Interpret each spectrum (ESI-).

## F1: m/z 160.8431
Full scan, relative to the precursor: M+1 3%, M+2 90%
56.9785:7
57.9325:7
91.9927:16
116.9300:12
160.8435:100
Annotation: Likely inorganic or metal-containing ion. Elutes at 0.1 min. Energy setting: 53.

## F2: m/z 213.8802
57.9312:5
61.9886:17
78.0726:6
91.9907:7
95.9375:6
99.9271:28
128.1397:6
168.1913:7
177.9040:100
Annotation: Likely inorganic or metal-containing ion. Elutes at 0.4 min. Energy setting: 53.

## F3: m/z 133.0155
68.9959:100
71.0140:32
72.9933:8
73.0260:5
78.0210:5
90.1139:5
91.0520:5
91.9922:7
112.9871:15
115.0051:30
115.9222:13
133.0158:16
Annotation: Best ion formula, uncertain: C5HN4O-. This scan alone may not settle the call. Some main peaks are unassigned, so the spectrum may be mixed. The spectrum may be mixed. Elutes at 0.2 min. Energy setting: 53.

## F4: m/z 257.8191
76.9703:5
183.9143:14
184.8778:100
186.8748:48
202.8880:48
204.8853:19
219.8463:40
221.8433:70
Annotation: Likely inorganic or metal-containing ion. Elutes at 0.1 min. Energy setting: 53.

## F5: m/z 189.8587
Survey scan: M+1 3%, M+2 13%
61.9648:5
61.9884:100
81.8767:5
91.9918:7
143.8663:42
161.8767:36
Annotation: Likely inorganic or metal-containing ion. This scan alone may not settle the call. Elutes at 0.2 min. Energy setting: 53.

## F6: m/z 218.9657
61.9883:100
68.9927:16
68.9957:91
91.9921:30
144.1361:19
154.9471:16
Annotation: Best ion formula, uncertain: C3H2ClF6O2-. This scan alone may not settle the call. Some main peaks are unassigned, so the spectrum may be mixed. Elutes at 0.3 min. Energy setting: 53.

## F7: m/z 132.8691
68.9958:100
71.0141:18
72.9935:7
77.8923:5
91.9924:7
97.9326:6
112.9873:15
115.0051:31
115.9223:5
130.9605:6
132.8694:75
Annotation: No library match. No formula scored well. The spectrum may be mixed. Elutes at 0.2 min. Energy setting: 53.

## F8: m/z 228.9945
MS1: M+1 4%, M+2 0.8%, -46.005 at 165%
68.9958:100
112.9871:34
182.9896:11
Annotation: The ion is C4H3F6O4-. Class: Organooxygen compounds. Elutes at 0.1 min. Energy setting: 53.
Peaks:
  68.9958 = CF3-
  182.9896 = C3HF6O2- loss of CH2O2

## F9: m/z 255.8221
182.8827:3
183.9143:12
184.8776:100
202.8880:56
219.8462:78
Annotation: Likely inorganic or metal-containing ion. Elutes at 0.1 min. Energy setting: 53.

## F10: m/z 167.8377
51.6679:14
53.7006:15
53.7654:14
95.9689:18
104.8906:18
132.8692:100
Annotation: Likely inorganic or metal-containing ion. Elutes at 0.4 min. Energy setting: 53.

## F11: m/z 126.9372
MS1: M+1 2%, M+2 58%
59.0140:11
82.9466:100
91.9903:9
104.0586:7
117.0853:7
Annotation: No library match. No formula scored well. Neutral losses: CO2 to 82.9466. Elutes at 0.2 min. Energy setting: 53.

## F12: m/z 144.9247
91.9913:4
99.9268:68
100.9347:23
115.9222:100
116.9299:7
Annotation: Likely inorganic or metal-containing ion. Elutes at 0.1 min. Energy setting: 53.

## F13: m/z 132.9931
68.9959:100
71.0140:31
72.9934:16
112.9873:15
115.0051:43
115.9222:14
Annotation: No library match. No formula scored well. By mass alone: 71.0140 C3H3O2-. The spectrum may be mixed. Elutes at 0.2 min. Energy setting: 53.

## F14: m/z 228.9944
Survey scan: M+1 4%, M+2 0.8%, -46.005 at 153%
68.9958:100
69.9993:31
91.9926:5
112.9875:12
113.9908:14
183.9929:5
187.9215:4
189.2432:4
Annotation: The ion is C4H3F6O4-. Class: Organooxygen compounds. This scan alone may not settle the call. Elutes at 0.1 min. Energy setting: 53.
Peaks:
  68.9958 = CF3-

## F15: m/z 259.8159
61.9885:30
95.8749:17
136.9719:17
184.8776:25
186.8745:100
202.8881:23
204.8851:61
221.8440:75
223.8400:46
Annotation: Likely inorganic or metal-containing ion. Elutes at 0.4 min. Energy setting: 53.

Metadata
Instrument: Thermo Q Exactive Orbitrap
Sample metadata: run type: pooled QC; chromatography: HILIC; Merck SeQuant ZIC-HILIC (150 x 2.1 mm, 5 µm); material: Duodenum
Data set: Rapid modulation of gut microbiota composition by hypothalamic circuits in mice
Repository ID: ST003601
